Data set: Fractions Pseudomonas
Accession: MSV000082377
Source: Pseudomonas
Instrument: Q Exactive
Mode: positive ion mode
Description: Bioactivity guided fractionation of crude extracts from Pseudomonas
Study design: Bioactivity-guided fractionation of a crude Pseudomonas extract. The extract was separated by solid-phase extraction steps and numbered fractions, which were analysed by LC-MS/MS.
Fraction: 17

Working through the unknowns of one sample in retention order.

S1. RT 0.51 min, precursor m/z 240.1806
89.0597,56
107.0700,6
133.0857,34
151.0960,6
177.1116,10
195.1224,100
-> Neutral losses: C2H7N to 195.1224. Fragments: 195.1224 C8H19O5+, 177.1116 C8H17O4+, 151.0960 C6H15O4+, 107.0700 C4H11O3+, 89.0597 C4H9O2+. [M+NH4]+ of C10H22O5, probably 3,6,9,12-Tetraoxatetradecan-1-ol, CCOCCOCCOCCOCCO. Class: Organooxygen compounds. (p = 0.73).
Possible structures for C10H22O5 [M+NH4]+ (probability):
  0.73 3,6,9,12-Tetraoxatetradecan-1-ol, CCOCCOCCOCCOCCO
  0.27 not listed

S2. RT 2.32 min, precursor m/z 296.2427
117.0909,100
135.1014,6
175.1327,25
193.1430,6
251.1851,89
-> Neutral losses: C2H7N to 251.1851. Fragment formulas: 251.1851 C12H27O5+, 135.1014 C6H15O3+, 117.0909 C6H13O2+. [M+NH4]+ of C14H30O5; best candidate, uncertain: CCOCC(C)OCC(C)OCC(C)OCC(C)O. Class: Organooxygen compounds. (p = 0.53).
Possible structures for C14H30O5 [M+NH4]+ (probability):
  0.53 CCOCC(C)OCC(C)OCC(C)OCC(C)O
  0.06 2-[2-[2-(2-ethoxypropoxy)propoxy]propoxy]propan-1-ol, CCOC(C)COC(C)COC(C)COC(C)CO
  0.41 not listed

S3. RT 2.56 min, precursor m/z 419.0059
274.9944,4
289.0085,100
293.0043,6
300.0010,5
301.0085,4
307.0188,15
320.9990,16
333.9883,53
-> Reads as iron adduct ion (FeC17H15O9+). (p = 0.53)

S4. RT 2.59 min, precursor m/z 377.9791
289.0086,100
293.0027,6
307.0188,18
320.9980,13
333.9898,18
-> Neutral losses: CO2 to 333.9898. Ranked ion formulas (unconfirmed): C16H13BrNO3S+ (score 0.11, explains 65%). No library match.

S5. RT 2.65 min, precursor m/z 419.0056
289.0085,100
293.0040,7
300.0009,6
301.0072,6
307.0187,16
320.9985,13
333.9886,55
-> Reads as iron adduct ion (FeC17H15O9+). (p = 0.53)

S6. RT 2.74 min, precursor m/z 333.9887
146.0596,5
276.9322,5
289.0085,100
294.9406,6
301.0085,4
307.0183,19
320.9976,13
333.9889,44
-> Ranked ion formulas (unconfirmed): C15H13BrNOS+ (score 0.12, explains 57%). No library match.

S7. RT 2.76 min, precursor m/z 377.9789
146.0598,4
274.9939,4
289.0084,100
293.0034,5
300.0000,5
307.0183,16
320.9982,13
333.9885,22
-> Neutral losses: CO2 to 333.9885. Ranked ion formulas (unconfirmed): C16H13BrNO3S+ (score 0.27, explains 83%). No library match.

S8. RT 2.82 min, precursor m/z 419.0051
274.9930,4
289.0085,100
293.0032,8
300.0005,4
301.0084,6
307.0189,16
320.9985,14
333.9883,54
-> Reads as iron adduct ion (FeC17H15O9+). (p = 0.53)

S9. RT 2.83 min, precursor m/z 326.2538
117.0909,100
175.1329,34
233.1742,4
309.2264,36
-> Neutral losses: NH3 to 309.2264. Tentatively PPG (5), CC(O)COC(C)COC(C)COC(C)COC(C)CO or a related isomer (C15H32O6, [M+NH4]+). Class: Organooxygen compounds. (p = 0.57).
Possible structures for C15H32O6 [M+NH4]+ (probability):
  0.33 PPG (5), CC(O)COC(C)COC(C)COC(C)COC(C)CO
  0.22 OCCCOCCCOCCCOCCCOCCCO
  0.06 CC(O)COCC(C)OCC(C)OCC(C)OCC(C)O (in silico)
  0.04 CC(O)COC(C)COCC(C)OCC(C)OCC(C)O
  0.03 CC(O)COCC(C)OC(C)COCC(C)OC(C)CO
  0.32 not listed

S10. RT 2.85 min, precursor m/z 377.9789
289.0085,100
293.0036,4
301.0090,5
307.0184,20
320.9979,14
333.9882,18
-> Neutral losses: CO2 to 333.9882. Ranked ion formulas (unconfirmed): C16H13BrNO3S+ (score 0.08, explains 72%). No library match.

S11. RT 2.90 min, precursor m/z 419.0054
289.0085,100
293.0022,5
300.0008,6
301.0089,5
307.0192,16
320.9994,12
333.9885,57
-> Reads as iron adduct ion (FeC17H15O9+). (p = 0.53)

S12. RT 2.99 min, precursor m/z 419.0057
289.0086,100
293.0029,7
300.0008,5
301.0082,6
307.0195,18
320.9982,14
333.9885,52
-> Reads as iron adduct ion (FeC17H15O9+). (p = 0.53)

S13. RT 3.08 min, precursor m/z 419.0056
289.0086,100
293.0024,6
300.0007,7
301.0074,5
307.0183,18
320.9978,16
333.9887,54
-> Reads as iron adduct ion (FeC17H15O9+). (p = 0.53)

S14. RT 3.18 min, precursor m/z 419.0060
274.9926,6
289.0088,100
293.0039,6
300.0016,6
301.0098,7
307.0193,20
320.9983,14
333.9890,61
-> Reads as iron adduct ion (FeC17H15O9+). (p = 0.53)

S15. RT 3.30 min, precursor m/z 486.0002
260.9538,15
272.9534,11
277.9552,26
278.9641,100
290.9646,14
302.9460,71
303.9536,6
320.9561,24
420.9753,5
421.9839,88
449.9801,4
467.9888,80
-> Reads as inorganic or metal-containing ion. (p = 0.80)

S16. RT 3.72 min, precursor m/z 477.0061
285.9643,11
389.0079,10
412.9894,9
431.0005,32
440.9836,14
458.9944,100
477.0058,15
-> Neutral losses: H2O to 458.9944, 2 H2O to 440.9836, CH2O2 to 431.0005. Ranked ion formulas (unconfirmed): C19H13N2O9S2+ (score 0.08, explains 100%). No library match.

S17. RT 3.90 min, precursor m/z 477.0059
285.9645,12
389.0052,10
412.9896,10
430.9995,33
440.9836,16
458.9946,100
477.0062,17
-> Neutral losses: H2O to 458.9946, 2 H2O to 440.9836, CH2O2 to 430.9995. Ranked ion formulas (unconfirmed): C19H13N2O9S2+ (score 0.14, explains 96%). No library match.

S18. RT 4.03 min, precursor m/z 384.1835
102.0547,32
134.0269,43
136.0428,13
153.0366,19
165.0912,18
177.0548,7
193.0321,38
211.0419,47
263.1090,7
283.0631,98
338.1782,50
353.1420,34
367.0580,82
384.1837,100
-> Neutral losses: CH5N to 353.1420, CH2O2 to 338.1782. Ion formula probably C19H30NO5S+. (p = 0.65)

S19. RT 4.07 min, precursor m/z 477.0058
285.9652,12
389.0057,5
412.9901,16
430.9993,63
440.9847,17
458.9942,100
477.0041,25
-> Neutral losses: H2O to 458.9942, 2 H2O to 440.9847, CH2O2 to 430.9993, CH2O2 + H2O to 412.9901. Formula: undetermined. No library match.

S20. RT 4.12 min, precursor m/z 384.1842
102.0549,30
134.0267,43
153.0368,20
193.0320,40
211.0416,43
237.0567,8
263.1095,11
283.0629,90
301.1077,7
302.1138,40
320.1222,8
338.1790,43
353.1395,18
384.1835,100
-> Neutral losses: CH2O2 to 338.1790. Ion formula probably C19H30NO5S+. (p = 0.65)

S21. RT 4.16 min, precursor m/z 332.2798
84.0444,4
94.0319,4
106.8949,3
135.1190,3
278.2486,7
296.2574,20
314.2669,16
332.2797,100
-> Neutral losses: 2 H2O to 296.2574, 3 H2O to 278.2486. Ion formula probably C18H38NO4+. This ion alone may not settle the call. (p = 0.85)

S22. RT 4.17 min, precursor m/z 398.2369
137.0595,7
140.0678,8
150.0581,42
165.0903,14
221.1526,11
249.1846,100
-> Ion formula probably C21H36NO4S+. (p = 0.61)

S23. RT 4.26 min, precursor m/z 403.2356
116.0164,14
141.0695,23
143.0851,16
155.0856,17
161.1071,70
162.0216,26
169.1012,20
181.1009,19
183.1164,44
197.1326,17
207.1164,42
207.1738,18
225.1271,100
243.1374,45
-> Fragments with one fitting formula: 169.1012 C13H13+, 161.1071 C10H13N2+, 141.0695 C11H9+. Formula: undetermined. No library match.

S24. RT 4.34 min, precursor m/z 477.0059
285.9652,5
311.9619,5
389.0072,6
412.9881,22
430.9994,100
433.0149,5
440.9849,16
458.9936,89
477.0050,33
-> Neutral losses: H2O to 458.9936, 2 H2O to 440.9849, CH2O2 to 430.9994, CH2O2 + H2O to 412.9881. Ranked ion formulas (unconfirmed): C19H13N2O9S2+ (score 0.13, explains 96%). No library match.

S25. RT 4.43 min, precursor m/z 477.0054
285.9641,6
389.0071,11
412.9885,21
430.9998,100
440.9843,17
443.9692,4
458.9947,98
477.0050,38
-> Neutral losses: H2O to 458.9947, 2 H2O to 440.9843, CH2O2 to 430.9998, CH2O2 + H2O to 412.9885. Ranked ion formulas (unconfirmed): C16H11F2N2O11S+ (score 0.21, explains 96%). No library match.

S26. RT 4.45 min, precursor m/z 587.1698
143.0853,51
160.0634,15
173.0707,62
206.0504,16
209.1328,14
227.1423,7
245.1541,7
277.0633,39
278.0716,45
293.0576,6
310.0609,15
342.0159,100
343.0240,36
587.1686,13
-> Fragments with one fitting formula: 143.0853 C11H11+. Ranked ion formulas (unconfirmed): C28H31N2O10S+ (score 0.10, explains 93%). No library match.

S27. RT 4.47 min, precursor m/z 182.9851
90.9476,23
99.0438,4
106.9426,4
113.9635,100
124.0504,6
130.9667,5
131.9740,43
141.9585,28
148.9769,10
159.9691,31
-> Reads as inorganic or metal-containing ion. (p = 0.80)

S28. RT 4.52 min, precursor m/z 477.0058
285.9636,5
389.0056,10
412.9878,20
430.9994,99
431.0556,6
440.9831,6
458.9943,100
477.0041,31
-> Neutral losses: H2O to 458.9943, CH2O2 to 430.9994, CH2O2 + H2O to 412.9878. Formula: undetermined. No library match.

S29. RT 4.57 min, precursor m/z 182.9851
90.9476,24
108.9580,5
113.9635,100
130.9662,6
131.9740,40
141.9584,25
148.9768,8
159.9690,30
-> Reads as inorganic or metal-containing ion. (p = 0.80)
